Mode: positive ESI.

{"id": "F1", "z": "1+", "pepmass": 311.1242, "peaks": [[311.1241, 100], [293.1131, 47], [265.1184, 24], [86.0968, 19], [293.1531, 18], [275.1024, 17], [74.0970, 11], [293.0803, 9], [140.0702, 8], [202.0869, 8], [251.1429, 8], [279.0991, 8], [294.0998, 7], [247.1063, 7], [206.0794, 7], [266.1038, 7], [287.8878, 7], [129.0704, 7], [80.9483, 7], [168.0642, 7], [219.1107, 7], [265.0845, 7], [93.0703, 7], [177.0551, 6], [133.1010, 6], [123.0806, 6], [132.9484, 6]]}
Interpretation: Likely formula C14H18N2O6 ([M+H]+, ion C14H19N2O6+). Elutes at 1.0 min.

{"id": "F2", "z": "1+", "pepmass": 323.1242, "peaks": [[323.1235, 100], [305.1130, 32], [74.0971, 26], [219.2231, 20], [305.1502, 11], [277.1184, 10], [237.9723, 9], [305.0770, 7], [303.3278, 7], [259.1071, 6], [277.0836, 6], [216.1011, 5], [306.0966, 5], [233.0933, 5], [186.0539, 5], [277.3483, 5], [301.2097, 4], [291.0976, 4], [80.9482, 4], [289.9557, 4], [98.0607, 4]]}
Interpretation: The ion is C15H19N2O6+. This scan alone may not settle the call. Elutes at 1.0 min.

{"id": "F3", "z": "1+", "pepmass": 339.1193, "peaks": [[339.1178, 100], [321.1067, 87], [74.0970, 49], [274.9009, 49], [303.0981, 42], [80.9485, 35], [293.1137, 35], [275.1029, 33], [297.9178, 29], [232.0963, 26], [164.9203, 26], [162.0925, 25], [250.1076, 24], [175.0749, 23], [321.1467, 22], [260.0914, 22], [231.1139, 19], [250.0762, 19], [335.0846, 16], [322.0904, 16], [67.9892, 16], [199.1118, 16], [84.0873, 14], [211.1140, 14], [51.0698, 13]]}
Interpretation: Best ion formula, uncertain: C15H19N2O7+. This scan alone may not settle the call. Elutes at 1.1 min.

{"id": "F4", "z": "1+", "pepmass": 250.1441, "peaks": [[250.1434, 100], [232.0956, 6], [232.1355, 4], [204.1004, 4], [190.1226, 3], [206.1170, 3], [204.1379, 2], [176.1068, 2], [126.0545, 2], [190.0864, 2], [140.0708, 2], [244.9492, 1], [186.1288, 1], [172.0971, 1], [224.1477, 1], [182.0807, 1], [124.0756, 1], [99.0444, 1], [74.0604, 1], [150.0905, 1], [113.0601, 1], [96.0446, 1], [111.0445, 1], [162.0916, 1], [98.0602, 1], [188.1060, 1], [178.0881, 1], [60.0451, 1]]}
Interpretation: The ion is C14H20NO3+. This scan alone may not settle the call. Elutes at 1.1 min.

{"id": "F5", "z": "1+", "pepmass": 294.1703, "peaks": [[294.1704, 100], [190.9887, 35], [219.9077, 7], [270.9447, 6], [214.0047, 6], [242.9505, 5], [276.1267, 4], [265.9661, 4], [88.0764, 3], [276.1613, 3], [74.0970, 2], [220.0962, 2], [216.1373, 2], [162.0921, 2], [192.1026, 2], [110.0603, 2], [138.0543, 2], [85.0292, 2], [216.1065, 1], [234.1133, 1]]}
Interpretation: Best ion formula, uncertain: C16H24NO4+. Another ion of the same compound would help confirm this. Elutes at 1.1 min.

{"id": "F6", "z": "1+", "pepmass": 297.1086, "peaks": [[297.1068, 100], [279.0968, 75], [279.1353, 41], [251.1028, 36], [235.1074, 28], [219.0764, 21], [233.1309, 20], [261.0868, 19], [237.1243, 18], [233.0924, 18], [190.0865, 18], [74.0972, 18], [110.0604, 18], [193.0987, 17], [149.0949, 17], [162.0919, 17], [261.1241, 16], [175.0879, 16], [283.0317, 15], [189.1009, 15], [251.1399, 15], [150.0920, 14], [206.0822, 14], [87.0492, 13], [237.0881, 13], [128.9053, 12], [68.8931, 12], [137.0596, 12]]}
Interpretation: Best ion formula, uncertain: C13H17N2O6+. This scan alone may not settle the call. Elutes at 1.1 min.

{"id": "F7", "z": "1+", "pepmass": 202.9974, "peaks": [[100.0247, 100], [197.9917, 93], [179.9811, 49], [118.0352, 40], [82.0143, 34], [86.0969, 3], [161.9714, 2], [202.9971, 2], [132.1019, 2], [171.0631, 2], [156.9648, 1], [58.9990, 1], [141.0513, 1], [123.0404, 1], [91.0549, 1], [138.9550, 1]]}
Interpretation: Reads as magnesium adduct ion (MgC4H7N2O4S+). Elutes at 1.1 min.

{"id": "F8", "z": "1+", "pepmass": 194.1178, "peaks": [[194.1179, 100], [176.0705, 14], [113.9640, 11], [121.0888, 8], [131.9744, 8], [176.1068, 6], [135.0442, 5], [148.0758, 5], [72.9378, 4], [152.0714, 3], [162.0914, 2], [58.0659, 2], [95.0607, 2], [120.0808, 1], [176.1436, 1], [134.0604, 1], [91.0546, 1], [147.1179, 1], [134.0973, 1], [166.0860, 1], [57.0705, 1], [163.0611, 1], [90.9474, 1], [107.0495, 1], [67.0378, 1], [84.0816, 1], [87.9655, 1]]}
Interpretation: Best ion formula, uncertain: C11H16NO2+. This scan alone may not settle the call. Elutes at 1.1 min.

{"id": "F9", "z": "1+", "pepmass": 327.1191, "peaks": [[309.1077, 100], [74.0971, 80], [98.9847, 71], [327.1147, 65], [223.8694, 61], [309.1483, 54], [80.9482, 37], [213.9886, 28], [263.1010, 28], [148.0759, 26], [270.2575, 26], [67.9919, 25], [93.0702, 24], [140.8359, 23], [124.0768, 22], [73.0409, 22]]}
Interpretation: Best ion formula, uncertain: C14H19N2O7+. This scan alone may not settle the call. Elutes at 1.1 min.

{"id": "F10", "z": "1+", "pepmass": 262.1442, "peaks": [[262.1432, 100, "precursor"], [74.0971, 13, "C4H12N+"], [192.1017, 3, "C11H14NO2+"], [244.1336, 3, "C15H18NO2+"], [202.1228, 2, "C13H16NO+"], [244.0958, 2], [226.1586, 2], [221.2299, 2], [216.1015, 2], [126.0544, 1, "C6H8NO2+"], [164.9201, 1], [128.0710, 1, "C6H10NO2+"], [188.1072, 1, "C12H14NO+"], [98.0601, 1, "C5H8NO+"], [190.1228, 1, "C12H16NO+"], [57.0705, 1, "C4H9+"], [221.2506, 1], [160.0753, 1, "C10H10NO+"], [111.0801, 1, "C7H11O+"], [200.1060, 1], [148.0750, 1], [74.9310, 1], [60.0447, 1, "C2H6NO+"], [56.9653, 1], [83.1003, 1]]}
Interpretation: Best ion formula, uncertain: C15H20NO3+. Elutes at 1.1 min.

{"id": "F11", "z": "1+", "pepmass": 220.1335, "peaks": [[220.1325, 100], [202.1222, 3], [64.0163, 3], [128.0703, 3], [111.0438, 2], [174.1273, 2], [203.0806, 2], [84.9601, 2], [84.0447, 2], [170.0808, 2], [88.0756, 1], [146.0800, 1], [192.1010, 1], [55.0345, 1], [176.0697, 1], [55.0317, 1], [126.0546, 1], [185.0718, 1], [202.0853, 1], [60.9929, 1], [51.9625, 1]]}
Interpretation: Best ion formula, uncertain: C13H18NO2+. This scan alone may not settle the call. Elutes at 1.1 min.

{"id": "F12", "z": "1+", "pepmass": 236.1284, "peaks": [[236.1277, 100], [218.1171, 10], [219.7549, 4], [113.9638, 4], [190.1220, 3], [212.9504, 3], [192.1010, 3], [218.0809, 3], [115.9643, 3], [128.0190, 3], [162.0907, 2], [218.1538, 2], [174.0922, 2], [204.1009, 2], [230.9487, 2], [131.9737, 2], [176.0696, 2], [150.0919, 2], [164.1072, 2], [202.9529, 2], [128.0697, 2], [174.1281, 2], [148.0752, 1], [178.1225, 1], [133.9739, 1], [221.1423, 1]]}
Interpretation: Best ion formula, uncertain: C13H18NO3+. Elutes at 1.1 min.

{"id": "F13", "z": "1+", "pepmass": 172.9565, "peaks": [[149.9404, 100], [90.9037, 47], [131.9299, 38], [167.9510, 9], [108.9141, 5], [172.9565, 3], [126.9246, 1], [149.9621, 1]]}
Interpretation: Reads as inorganic or metal-containing ion. Elutes at 1.1 min.

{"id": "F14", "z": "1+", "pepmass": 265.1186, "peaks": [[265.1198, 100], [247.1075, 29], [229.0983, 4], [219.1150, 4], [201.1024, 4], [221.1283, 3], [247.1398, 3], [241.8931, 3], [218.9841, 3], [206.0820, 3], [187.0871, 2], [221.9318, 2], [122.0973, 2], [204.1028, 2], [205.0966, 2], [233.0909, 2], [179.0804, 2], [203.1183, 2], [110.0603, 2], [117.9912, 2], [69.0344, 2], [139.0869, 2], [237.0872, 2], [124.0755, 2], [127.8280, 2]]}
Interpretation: The ion is C13H17N2O4+. Elutes at 1.1 min.

{"id": "F15", "z": "1+", "pepmass": 295.1292, "peaks": [[295.1298, 100, "precursor"], [277.1187, 25, "C14H17N2O4+"], [191.9898, 12], [259.1072, 10], [277.0819, 9], [249.1229, 9], [249.0869, 8, "C12H13N2O4+"], [231.1134, 6, "C13H15N2O2+"], [278.1006, 5], [277.1515, 5], [123.0802, 5, "C8H11O+"], [235.1081, 5, "C12H15N2O3+"], [151.0869, 5, "C8H11N2O+"], [233.1284, 4, "C13H17N2O2+"], [266.8689, 4], [232.0968, 4, "C13H14NO3+"], [251.1418, 4], [234.1122, 4, "C13H16NO3+"], [251.1028, 3, "C12H15N2O4+"], [190.9884, 3], [236.0907, 3], [95.0497, 3, "C6H7O+"], [231.0754, 3], [176.0701, 3], [253.8806, 3], [188.1062, 3], [178.0867, 3, "C10H12NO2+"], [134.0975, 3, "C9H12N+"]]}
Interpretation: Likely formula C14H18N2O5 ([M+H]+, ion C14H19N2O5+). Elutes at 1.1 min.

{"id": "F16", "z": "1+", "pepmass": 322.1653, "peaks": [[322.1649, 100, "precursor"], [194.1174, 17, "C11H16NO2+"], [74.0971, 12, "C4H12N+"], [220.8738, 5], [304.1236, 5], [304.0828, 3], [305.1128, 3], [233.0899, 2], [170.8469, 2], [146.0605, 2, "C9H8NO+"]]}
Interpretation: Best ion formula, uncertain: C17H24NO5+. This scan alone may not settle the call. Elutes at 1.1 min.

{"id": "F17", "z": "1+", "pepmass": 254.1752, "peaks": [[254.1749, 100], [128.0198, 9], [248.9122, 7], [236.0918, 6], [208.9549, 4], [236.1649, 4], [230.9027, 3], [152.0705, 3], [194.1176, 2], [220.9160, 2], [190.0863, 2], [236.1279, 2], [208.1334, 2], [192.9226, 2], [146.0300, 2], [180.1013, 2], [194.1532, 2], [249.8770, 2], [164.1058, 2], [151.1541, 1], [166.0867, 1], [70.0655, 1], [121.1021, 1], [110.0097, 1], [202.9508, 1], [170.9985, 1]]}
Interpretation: The ion is C14H24NO3+. This scan alone may not settle the call. Elutes at 1.1 min.

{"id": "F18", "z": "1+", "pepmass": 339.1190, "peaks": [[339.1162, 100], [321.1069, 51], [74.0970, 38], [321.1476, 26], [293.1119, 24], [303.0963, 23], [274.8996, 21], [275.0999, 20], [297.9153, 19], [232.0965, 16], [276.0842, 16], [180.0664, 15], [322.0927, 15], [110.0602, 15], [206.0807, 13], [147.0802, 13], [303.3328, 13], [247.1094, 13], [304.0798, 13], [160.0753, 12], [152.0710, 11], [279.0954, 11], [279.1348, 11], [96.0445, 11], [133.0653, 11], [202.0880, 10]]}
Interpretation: Best ion formula, uncertain: C15H19N2O7+. This scan alone may not settle the call. Elutes at 1.1 min.

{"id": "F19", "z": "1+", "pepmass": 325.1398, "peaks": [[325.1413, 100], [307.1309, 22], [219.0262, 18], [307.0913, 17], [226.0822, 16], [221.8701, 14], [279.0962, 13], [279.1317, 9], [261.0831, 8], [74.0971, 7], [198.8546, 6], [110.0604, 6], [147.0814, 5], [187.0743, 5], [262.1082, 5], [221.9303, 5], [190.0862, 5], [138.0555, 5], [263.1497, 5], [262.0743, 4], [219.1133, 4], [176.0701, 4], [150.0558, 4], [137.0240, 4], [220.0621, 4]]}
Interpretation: Best ion formula, uncertain: C15H21N2O6+. This scan alone may not settle the call. Elutes at 1.1 min.

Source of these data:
Source given for the study: environmental samples
Mass spectrometer: Q Exactive
Run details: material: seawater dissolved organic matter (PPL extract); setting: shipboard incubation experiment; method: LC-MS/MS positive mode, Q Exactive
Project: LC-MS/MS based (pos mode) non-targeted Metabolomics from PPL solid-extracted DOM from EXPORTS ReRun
